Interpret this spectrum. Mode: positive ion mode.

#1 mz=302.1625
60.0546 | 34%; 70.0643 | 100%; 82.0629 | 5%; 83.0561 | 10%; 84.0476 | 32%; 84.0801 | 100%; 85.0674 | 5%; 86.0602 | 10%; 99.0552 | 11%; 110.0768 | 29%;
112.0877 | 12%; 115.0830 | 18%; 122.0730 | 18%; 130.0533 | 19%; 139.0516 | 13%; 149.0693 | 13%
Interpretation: Fragments with one fitting formula: 99.0552 C4H7N2O+, 86.0602 C4H8NO+, 84.0801 C5H10N+, 70.0643 C4H8N+. Often a marker: 84.0801 (lysine or pipecolate immonium), 70.0643 (proline immonium); isomers are possible. No formula scored well. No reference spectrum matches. RT = 1.1 min

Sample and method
Source given for the study: vinegar
Acquired on: Agilent 5977B,  TripleTOF5600
Sample metadata: material: commercial vinegar
Study: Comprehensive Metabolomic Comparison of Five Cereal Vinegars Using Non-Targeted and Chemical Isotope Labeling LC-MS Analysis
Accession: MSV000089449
